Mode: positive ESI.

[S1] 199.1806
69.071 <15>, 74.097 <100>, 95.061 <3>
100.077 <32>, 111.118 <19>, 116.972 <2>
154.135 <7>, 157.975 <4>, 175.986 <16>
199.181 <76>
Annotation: Low-mass fragments fit 111.118 C8H15+, 100.077 C5H10NO+, 69.071 C5H9+. tR 792 s.

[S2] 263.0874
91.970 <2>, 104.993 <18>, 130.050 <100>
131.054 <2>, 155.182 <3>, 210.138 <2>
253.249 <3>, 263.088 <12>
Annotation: Low-mass fragments fit 130.050 C5H8NO3+. tR 786 s.

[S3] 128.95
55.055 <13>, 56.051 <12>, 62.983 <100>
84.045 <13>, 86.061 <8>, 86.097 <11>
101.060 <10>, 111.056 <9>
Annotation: Unassigned. tR 787 s.

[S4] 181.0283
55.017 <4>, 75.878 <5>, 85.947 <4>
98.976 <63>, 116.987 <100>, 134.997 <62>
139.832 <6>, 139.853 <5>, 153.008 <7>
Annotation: Reads as calcium adduct ion (CaC6H9N2O2+). tR 811 s.

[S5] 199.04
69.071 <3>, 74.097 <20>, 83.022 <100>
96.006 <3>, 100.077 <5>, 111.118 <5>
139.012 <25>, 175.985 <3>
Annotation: Not annotated. tR 818 s.

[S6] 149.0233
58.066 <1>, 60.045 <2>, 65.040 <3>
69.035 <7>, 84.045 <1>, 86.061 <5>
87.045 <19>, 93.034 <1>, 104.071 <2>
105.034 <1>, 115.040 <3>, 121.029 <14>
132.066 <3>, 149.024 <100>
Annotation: Low-mass fragments fit 87.045 C4H7O2+, 86.061 C4H8NO+, 65.040 C5H5+. tR 803 s.

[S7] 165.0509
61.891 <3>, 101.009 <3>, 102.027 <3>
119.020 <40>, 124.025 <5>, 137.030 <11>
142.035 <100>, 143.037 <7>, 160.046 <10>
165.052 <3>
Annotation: Reads as magnesium adduct ion (MgC6H9N2O2+). tR 823 s.

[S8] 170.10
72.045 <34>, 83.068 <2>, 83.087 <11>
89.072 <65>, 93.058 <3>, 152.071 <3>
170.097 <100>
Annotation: Low-mass fragments fit 83.087 C6H11+. tR 840 s.

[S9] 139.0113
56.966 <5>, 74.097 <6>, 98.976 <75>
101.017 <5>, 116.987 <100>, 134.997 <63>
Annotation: Reads as inorganic or metal-containing ion. tR 810 s.

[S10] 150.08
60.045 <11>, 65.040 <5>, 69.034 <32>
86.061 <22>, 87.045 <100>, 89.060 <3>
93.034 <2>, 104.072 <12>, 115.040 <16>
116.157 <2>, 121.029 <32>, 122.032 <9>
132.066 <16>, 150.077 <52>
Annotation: Unknown. tR 821 s.

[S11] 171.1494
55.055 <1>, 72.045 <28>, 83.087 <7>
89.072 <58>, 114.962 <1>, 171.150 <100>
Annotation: Low-mass fragments fit 89.072 C3H9N2O+, 83.087 C6H11+. tR 796 s.

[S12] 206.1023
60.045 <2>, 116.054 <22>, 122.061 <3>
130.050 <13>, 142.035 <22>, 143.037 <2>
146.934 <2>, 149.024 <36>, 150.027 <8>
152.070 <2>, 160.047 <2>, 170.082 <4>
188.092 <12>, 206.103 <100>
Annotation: Low-mass fragments fit 130.050 C5H8NO3+. tR 790 s.

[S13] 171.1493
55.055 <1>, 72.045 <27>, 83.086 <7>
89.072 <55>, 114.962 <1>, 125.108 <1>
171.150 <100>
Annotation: Low-mass fragments fit 89.072 C3H9N2O+, 83.086 C6H11+. tR 828 s.

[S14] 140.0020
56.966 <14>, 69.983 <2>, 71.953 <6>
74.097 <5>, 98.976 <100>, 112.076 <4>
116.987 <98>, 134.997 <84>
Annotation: Reads as inorganic or metal-containing ion. tR 793 s.

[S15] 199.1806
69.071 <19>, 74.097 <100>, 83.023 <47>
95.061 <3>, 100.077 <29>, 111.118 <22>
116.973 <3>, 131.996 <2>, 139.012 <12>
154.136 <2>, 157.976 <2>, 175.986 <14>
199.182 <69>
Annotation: Low-mass fragments fit 111.118 C8H15+, 100.077 C5H10NO+. tR 835 s.

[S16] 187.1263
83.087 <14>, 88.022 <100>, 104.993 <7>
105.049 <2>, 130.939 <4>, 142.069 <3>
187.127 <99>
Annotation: Low-mass fragments fit 83.087 C6H11+. tR 823 s.

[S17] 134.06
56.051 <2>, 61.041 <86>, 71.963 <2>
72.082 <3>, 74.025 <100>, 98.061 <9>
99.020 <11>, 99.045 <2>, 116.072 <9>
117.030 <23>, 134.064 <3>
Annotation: Low-mass fragments fit 98.061 C5H8NO+. tR 799 s.

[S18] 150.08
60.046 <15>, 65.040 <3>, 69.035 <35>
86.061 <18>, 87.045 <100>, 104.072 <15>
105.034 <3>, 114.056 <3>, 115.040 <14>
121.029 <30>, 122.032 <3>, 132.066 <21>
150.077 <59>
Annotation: No annotation. tR 800 s.

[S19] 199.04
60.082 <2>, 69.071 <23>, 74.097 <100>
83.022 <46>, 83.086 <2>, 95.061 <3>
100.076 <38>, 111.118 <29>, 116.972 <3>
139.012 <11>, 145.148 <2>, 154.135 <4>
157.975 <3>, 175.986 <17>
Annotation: Unassigned. tR 839 s.

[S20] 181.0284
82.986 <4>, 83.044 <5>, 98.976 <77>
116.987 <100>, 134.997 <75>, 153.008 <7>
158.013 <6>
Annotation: Reads as calcium adduct ion (CaC6H9N2O2+). tR 822 s.

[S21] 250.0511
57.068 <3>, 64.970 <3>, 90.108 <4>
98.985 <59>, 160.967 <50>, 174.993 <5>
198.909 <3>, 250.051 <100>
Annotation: Reads as inorganic or metal-containing ion. tR 841 s.

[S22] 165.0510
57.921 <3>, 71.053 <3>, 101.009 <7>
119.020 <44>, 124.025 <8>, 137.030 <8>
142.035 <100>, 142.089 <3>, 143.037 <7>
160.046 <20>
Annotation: Reads as magnesium adduct ion (MgC6H9N2O2+). tR 834 s.

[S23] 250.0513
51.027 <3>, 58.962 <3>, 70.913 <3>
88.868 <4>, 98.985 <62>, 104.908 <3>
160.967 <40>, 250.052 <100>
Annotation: Reads as inorganic or metal-containing ion. This scan alone may not settle the call. tR 831 s.

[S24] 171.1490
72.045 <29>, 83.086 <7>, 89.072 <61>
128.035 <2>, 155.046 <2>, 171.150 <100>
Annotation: Low-mass fragments fit 89.072 C3H9N2O+, 83.086 C6H11+, 72.045 C3H6NO+. tR 817 s.

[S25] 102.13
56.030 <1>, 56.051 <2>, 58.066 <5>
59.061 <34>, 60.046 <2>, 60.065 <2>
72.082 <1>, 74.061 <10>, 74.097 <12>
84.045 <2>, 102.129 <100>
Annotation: Low-mass fragments fit 74.097 C4H12N+. tR 841 s.

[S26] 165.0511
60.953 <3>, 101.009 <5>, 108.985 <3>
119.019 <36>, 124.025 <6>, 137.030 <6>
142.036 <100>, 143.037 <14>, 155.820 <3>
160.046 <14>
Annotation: Reads as magnesium adduct ion (MgC6H9N2O2+). tR 794 s.

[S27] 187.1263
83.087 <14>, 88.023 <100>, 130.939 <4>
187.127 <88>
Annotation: No annotation. tR 801 s.

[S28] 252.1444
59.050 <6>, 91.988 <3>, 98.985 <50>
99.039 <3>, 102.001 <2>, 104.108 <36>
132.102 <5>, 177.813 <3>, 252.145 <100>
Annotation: Low-mass fragments fit 132.102 C6H14NO2+, 104.108 C5H14NO+. Commonly read as 104.108 (choline), though other structures fit. tR 793 s.

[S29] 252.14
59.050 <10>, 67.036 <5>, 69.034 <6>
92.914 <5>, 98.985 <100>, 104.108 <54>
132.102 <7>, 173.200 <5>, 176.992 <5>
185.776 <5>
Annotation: Low-mass fragments fit 132.102 C6H14NO2+, 104.108 C5H14NO+, 69.034 C4H5O+. Commonly read as 104.108 (choline), though other structures fit. tR 827 s.

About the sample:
Organism or sample type: Sphingomonas_sp
Mass spectrometer: Q Exactive
Preparation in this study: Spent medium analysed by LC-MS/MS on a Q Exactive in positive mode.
Run details: method: Q Exactive, positive mode, LC-MS/MS; treatment: bacterial isolate incubation in plant exudates; material: spent medium; strain: URHD0057
Project: Avena isolates exudates uptake
Accession: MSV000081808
